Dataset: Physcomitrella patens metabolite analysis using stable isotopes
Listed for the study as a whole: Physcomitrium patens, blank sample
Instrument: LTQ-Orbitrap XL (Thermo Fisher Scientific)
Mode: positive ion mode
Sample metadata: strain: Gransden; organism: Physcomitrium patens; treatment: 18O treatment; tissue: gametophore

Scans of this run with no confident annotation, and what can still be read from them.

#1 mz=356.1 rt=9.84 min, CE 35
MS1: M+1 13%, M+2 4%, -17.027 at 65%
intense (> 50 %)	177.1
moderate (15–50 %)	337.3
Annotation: Ion formula C12H22NO11+; adduct and structure open. Another ion of the same compound would help confirm this.

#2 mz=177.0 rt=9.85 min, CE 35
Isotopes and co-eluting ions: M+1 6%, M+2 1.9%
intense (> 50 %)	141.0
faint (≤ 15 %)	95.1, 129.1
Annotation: Ion formula C6H9O6+; adduct and structure open. This scan alone may not settle the call.

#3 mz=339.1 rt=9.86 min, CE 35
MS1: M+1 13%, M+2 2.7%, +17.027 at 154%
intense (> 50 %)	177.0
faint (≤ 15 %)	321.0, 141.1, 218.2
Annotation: Ion formula C12H19O11+; adduct and structure open.

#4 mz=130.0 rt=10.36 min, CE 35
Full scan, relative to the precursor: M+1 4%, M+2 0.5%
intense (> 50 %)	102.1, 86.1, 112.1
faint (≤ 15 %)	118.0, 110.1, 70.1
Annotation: Best ion formula, uncertain: C5H8NO3+.

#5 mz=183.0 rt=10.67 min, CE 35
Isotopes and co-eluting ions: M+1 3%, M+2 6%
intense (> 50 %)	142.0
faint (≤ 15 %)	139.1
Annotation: Likely inorganic or metal-containing ion. This scan alone may not settle the call.

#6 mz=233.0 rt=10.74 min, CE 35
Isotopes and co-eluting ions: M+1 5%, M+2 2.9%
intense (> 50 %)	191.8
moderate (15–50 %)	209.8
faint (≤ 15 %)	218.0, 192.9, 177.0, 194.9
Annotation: Likely inorganic or metal-containing ion. This scan alone may not settle the call.

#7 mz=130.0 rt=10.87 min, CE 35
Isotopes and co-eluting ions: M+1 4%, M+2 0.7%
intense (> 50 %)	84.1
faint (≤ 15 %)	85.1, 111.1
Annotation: Best ion formula, uncertain: C5H8NO3+. This scan alone may not settle the call.

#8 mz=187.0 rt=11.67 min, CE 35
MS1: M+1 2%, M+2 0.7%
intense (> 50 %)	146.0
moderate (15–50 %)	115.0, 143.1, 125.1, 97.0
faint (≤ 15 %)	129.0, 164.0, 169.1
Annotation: Likely inorganic or metal-containing ion. This scan alone may not settle the call.

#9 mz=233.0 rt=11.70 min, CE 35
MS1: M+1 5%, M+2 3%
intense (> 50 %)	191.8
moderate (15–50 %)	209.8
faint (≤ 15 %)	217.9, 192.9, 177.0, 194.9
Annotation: Likely inorganic or metal-containing ion.

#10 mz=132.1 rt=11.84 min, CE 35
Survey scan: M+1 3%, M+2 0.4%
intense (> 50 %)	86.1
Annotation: Best ion formula, uncertain: C6H14NO2+. This scan alone may not settle the call.

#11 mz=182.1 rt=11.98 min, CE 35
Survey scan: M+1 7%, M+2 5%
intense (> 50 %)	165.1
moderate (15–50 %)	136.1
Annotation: Best ion formula, uncertain: C9H12NO3+.

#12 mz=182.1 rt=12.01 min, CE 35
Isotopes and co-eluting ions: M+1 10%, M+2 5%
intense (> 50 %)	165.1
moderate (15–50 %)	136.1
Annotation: Ion formula C9H12NO3+; adduct and structure open. This scan alone may not settle the call.

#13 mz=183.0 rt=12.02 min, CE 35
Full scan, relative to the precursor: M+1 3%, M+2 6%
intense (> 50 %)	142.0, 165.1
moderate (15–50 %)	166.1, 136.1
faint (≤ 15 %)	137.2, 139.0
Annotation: Likely inorganic or metal-containing ion. This scan alone may not settle the call.

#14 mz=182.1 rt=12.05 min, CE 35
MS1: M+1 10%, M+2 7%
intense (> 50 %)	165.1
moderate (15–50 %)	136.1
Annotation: Best ion formula, uncertain: C9H12NO3+.

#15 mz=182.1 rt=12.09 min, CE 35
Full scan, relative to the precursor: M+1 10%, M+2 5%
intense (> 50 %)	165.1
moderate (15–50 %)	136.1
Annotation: Best ion formula, uncertain: C9H12NO3+.

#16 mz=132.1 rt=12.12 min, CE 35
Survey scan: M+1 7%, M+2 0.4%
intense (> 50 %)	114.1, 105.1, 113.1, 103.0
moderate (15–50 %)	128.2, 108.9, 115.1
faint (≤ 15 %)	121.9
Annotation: Ion formula C6H14NO2+; adduct and structure open.
